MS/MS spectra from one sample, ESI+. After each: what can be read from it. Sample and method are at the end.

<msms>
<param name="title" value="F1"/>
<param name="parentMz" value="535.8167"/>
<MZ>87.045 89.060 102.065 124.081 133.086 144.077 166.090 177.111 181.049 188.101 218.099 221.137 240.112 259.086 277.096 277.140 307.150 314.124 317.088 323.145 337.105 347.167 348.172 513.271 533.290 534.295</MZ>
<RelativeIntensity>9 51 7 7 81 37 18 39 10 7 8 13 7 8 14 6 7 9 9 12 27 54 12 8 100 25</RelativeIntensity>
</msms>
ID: Fragments with one fitting formula: 89.060 C4H9O2+, 87.045 C4H7O2+. Eluted at 236 s.

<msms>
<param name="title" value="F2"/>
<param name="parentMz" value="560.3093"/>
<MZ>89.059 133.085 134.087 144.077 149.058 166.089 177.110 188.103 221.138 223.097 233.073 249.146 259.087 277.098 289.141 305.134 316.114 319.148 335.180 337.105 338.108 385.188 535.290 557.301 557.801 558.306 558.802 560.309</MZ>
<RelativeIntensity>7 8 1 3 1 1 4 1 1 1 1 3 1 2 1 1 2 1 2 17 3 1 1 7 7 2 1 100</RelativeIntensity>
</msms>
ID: Best ion formula, uncertain: C27H46NO11+. A better scan would help confirm this. Eluted at 239 s.

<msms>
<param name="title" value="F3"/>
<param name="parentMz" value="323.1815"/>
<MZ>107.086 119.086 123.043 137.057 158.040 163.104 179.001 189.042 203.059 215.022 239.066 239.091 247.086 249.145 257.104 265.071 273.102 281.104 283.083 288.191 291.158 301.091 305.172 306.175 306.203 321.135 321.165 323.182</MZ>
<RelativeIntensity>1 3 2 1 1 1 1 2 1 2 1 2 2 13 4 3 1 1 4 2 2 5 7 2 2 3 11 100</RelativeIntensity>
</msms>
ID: Neutral losses: H2O to 305.172. Tentative formulas, best first: C13H27N2O7+ (score 0.50, explains 39%). Eluted at 247 s.

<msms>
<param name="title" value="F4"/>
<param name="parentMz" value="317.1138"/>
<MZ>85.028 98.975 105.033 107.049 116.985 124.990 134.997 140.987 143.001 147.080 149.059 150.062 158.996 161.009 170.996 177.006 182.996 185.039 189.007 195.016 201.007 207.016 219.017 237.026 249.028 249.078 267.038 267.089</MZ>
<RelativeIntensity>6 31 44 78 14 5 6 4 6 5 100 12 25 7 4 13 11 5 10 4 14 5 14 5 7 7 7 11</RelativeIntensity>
<assignment>"C4H5O2+" "" "C7H5O+" "C7H7O+" "" "" "" "" "" "C10H11O+" "C9H9O2+" "" "" "" "" "" "" "" "" "" "" "" "" "" "" "" "" ""</assignment>
</msms>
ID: C15H22ClO5+; most likely C15H21ClO5 as [M+H]+. No structure assigned. (p = 0.83). Eluted at 243 s.
Structure candidates for C15H21ClO5 [M+H]+, most likely first: 2-[2-[2-(2-chloroethoxy)ethoxy]ethoxy]ethyl benzoate, O=C(OCCOCCOCCOCCCl)c1ccccc1 (in silico), p=13%; none of these, p=87%

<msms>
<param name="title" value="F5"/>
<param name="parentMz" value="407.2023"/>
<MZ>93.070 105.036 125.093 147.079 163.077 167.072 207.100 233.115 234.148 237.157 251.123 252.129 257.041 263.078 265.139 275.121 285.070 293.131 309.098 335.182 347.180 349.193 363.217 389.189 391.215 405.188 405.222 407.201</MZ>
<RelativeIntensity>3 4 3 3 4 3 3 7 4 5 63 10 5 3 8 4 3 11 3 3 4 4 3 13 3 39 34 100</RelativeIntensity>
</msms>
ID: Best ion formula, uncertain: C20H32NaO7+. Eluted at 251 s.

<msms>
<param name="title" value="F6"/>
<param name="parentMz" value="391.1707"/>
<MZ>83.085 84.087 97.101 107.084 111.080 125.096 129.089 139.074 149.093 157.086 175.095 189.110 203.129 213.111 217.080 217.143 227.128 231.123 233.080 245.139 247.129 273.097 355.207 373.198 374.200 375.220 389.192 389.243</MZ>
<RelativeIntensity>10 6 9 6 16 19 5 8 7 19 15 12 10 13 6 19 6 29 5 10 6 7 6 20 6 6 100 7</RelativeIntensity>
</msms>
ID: Fragments with one fitting formula: 97.101 C7H13+, 83.085 C6H11+. Eluted at 262 s.

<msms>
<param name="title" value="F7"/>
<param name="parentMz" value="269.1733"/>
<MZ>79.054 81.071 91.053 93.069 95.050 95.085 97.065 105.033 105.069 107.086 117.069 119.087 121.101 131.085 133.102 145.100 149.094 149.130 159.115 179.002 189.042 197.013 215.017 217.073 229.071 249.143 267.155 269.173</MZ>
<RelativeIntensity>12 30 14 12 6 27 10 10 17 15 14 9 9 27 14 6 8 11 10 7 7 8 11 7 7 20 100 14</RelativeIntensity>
<assignment>"C6H7+" "C6H9+" "C7H7+" "C7H9+" "C6H7O+" "C7H11+" "C6H9O+" "C7H5O+" "C8H9+" "C8H11+" "C9H9+" "C9H11+" "C9H13+" "C10H11+" "C10H13+" "C11H13+" "" "" "C12H15+" "" "" "" "" "" "" "" "" "C15H25O4+ (precursor)"</assignment>
</msms>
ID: Best ion formula, uncertain: C15H25O4+. A better scan would help confirm this. (p = 0.75). Eluted at 267 s.

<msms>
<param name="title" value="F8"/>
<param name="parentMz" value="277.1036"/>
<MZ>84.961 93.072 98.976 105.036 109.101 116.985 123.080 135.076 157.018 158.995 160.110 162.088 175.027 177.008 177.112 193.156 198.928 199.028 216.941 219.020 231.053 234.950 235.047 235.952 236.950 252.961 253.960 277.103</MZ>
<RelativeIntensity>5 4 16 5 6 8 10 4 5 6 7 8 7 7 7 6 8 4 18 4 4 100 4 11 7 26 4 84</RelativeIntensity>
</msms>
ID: Reads as inorganic or metal-containing ion. A better scan would help confirm this. (p = 0.78). Eluted at 233 s.

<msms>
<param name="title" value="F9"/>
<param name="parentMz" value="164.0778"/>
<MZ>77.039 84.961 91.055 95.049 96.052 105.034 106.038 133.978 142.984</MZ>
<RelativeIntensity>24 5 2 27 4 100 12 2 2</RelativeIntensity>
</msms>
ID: Composition C10H11O2+; not identified further. The selected precursor is its M+1 isotope peak. (p = 0.92). Eluted at 270 s.

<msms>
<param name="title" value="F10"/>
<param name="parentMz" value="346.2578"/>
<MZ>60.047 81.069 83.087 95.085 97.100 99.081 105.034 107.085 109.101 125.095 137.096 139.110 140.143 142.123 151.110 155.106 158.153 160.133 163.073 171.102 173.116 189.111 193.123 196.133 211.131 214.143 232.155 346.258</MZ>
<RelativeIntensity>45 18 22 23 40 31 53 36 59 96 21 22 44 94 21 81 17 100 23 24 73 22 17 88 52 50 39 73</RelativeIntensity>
<assignment>"" "C6H9+" "C6H11+" "C7H11+" "C7H13+" "C6H11O+" "C7H5O+" "C8H11+" "C8H13+" "C8H13O+" "C9H13O+" "" "C9H18N+" "C8H16NO+" "C10H15O+" "C9H15O2+" "C9H20NO+" "C8H18NO2+" "" "C9H15O3+" "C9H17O3+" "C9H17O4+" "" "" "" "C11H20NO3+" "C11H22NO4+" "C18H36NO5+ (precursor)"</assignment>
</msms>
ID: C18H36NO5+; most likely C18H35NO5 as [M+H]+. No structure assigned. (p = 0.85). Eluted at 242 s.

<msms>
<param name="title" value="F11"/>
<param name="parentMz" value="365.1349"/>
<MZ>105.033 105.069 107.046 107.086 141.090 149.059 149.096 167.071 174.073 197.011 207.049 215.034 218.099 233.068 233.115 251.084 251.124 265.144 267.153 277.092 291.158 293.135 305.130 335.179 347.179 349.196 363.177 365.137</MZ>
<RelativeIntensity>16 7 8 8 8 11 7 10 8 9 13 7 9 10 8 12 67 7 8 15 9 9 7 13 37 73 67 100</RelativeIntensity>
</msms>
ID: Best ion formula, uncertain: C20H22NaO5+. This ion alone may not settle the call. Eluted at 234 s.

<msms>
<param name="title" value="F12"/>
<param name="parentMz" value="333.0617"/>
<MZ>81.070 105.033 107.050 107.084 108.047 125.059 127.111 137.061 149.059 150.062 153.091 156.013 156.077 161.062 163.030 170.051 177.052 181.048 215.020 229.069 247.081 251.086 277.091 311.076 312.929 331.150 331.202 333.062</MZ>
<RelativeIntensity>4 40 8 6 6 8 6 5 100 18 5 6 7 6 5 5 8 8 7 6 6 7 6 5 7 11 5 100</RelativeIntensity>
<assignment>"C6H9+" "C7H5O+" "C7H7O+" "" "" "" "" "C8H9O2+" "" "" "C9H13O2+" "C6H6NO2S+" "" "" "" "" "C8H10NaO3+" "" "" "C9H10N4NaO2+" "" "" "" "" "" "" "" "C12H14N4NaO4S+ (precursor)"</assignment>
</msms>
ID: [M+Na]+ of C12H14N4O4S; a weak lead is Sulfadimethoxine, COc1cc(NS(=O)(=O)c2ccc(N)cc2)nc(OC)n1 or something close to it. A better scan would help confirm this. (p = 0.69). Eluted at 232 s.
Structure candidates for C12H14N4O4S [M+Na]+, most likely first: Sulfadimethoxine, COc1cc(NS(=O)(=O)c2ccc(N)cc2)nc(OC)n1, p=23%; none of these, p=77%

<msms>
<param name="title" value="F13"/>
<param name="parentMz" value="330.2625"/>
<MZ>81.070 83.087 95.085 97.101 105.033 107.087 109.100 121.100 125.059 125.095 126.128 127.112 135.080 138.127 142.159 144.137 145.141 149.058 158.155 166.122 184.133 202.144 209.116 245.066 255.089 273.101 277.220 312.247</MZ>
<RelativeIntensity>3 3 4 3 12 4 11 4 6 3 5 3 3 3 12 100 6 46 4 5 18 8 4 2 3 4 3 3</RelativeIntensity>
<assignment>"" "" "" "" "C7H5O+" "" "C8H13+" "C9H13+" "C7H9O2+" "" "C8H16N+" "" "" "" "C9H20N+" "C8H18NO+" "" "C9H9O2+" "" "C10H16NO+" "C10H18NO2+" "C10H20NO3+" "" "" "" "" "" ""</assignment>
</msms>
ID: Best ion formula, uncertain: C18H36NO4+. (p = 0.50). Eluted at 263 s.

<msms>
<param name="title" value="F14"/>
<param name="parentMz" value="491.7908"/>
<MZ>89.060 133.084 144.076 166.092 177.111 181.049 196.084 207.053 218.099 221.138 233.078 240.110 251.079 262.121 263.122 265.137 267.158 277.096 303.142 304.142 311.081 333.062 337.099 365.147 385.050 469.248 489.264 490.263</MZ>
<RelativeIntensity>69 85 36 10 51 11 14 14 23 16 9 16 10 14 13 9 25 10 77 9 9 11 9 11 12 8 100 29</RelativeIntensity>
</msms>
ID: Fragments with one fitting formula: 89.060 C4H9O2+. Eluted at 231 s.

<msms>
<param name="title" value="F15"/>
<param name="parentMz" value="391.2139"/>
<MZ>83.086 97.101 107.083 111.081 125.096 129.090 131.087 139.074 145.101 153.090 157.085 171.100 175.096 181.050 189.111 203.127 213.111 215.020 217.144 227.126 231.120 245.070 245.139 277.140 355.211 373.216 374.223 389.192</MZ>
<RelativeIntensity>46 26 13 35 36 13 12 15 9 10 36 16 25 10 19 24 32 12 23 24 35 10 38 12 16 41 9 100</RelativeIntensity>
<assignment>"C6H11+" "C7H13+" "" "C7H11O+" "C8H13O+" "C7H13O2+" "C10H11+" "" "" "" "" "C7H16NaO3+" "C8H15O4+" "C9H9O4+" "C9H17O4+" "C10H19O4+" "" "" "C11H21O4+" "" "" "" "" "" "" "" "" ""</assignment>
</msms>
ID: Best ion formula, uncertain: C20H32NaO6+. (p = 0.72). Eluted at 264 s.

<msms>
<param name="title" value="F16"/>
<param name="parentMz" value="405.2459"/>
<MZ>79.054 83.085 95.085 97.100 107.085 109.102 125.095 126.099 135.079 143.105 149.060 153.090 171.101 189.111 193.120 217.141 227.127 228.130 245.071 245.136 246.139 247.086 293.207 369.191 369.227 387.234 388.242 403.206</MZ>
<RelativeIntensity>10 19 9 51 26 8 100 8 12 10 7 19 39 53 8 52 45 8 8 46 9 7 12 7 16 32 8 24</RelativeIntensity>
<assignment>"C6H7+" "C6H11+" "C7H11+" "C7H13+" "C8H11+" "C8H13+" "C8H13O+" "" "C9H11O+" "" "C9H9O2+" "C9H13O2+" "C9H15O3+" "C9H17O4+" "" "C11H21O4+" "C12H19O4+" "" "" "C12H21O5+" "" "" "" "" "C20H33O6+ loss of 2 H2O" "C20H35O7+ loss of H2O" "" ""</assignment>
</msms>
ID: Best ion formula, uncertain: C20H37O8+. Eluted at 281 s.

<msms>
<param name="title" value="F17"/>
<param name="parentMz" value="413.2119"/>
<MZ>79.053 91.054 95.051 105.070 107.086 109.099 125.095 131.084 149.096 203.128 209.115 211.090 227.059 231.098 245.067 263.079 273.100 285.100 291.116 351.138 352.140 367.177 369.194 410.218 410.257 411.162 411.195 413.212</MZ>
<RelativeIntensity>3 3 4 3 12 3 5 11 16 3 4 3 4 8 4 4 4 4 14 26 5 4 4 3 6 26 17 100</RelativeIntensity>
<assignment>"" "C7H7+" "C6H7O+" "C8H9+" "C8H11+" "" "" "" "C10H13O+" "C10H19O4+" "C10H18NaO3+" "" "" "" "C10H13O7+" "C10H15O8+" "C12H17O7+" "" "" "" "" "C17H28NaO7+ loss of C2H6O" "" "" "" "" "" "C19H34NaO8+ (precursor)"</assignment>
</msms>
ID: Best ion formula, uncertain: C19H34NaO8+. Eluted at 263 s.

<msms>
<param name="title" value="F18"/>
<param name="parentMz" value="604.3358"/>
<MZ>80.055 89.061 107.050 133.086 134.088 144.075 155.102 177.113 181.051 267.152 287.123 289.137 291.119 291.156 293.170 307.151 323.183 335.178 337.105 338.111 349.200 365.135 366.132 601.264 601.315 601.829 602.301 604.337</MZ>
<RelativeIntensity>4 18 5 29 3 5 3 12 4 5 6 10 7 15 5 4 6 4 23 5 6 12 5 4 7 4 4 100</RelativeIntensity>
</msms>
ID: Fragments with one fitting formula: 89.061 C4H9O2+. Eluted at 244 s.

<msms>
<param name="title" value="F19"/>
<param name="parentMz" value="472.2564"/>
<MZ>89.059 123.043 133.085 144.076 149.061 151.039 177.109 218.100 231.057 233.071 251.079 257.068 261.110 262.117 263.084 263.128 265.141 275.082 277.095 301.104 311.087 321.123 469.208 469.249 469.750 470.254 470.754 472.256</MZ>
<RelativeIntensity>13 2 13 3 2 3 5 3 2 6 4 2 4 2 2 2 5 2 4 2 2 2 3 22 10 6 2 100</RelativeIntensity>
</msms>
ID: Fragments with one fitting formula: 89.059 C4H9O2+. Eluted at 229 s.

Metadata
Acquired on: impact
Sample metadata: method: C18 RP-UHPLC, positive mode, Bruker Maxis Impact; run type: blank
Dataset: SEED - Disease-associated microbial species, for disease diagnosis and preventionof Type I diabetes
